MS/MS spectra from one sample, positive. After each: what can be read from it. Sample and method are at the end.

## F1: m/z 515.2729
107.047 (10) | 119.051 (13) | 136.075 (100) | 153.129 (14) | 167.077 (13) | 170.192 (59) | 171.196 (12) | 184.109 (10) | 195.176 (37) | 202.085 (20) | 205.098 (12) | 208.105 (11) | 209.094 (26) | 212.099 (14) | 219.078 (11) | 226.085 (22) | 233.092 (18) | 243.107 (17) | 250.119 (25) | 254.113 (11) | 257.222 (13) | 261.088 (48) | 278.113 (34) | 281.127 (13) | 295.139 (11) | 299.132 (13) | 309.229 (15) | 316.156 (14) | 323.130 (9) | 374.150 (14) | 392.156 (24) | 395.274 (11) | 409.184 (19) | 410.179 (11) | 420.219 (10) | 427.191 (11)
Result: Fragments with one fitting formula: 170.192 C11H24N+, 153.129 C10H17O+. Eluted at 261 s.

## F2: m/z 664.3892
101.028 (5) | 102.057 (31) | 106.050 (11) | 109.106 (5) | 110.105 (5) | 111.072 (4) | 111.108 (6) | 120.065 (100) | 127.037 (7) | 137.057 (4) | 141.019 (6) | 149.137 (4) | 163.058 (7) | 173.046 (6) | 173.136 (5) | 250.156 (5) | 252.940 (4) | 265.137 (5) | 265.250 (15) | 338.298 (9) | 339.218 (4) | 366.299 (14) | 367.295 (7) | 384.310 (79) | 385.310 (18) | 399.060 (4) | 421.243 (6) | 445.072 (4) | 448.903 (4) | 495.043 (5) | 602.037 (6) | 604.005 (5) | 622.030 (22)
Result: Fragments with one fitting formula: 120.065 C4H10NO3+, 106.050 C3H8NO3+. Eluted at 305 s.

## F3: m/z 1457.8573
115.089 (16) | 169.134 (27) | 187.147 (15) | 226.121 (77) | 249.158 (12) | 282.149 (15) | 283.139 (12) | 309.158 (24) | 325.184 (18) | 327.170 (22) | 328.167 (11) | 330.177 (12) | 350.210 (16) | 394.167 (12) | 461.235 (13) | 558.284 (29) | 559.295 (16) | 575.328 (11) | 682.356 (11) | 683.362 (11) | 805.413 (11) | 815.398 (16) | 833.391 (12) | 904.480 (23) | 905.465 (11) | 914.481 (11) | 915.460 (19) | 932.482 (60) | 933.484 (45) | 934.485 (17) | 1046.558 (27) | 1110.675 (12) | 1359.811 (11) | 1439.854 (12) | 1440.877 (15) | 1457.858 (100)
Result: Losses from the precursor: H2O to 1439.854. Eluted at 357 s.

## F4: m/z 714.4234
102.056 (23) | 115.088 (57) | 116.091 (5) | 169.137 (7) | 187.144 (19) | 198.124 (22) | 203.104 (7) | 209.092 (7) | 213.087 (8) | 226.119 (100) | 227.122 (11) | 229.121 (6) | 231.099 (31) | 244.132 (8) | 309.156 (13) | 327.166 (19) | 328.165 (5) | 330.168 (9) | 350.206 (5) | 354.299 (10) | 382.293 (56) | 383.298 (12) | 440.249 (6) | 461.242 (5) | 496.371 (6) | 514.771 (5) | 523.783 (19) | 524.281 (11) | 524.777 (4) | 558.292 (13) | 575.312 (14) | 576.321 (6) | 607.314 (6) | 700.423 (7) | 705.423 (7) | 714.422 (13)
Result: Fragments with one fitting formula: 115.088 C5H11N2O+, 102.056 C4H8NO2+. Eluted at 359 s.

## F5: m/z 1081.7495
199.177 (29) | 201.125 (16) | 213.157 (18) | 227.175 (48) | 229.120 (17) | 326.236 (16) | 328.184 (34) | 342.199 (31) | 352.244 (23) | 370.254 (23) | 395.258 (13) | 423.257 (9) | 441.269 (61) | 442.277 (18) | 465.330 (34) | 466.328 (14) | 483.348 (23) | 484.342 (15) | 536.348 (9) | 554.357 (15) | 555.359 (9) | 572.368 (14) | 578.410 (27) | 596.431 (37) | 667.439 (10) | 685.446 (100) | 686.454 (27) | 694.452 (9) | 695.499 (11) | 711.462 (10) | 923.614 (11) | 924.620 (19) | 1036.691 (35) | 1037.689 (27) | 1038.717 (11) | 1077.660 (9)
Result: Tentative composition C55H101N8O13+. Eluted at 468 s.
Fragment ions: 1038.717 = C53H96N7O13+ (loss of C2H5N); 1037.689 = C52H93N8O13+ (loss of C3H8); 1036.691 = C53H94N7O13+ (loss of C2H7N); 201.125 = C9H17N2O3+

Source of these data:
Organism or sample type: Bacillus subtilis
Acquired on: maXis
Study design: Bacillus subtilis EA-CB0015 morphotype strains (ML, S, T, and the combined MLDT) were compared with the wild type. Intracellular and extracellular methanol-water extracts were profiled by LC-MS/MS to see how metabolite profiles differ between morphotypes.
Sample metadata: genotype: morphotype S; strain: EA-CB0015
Data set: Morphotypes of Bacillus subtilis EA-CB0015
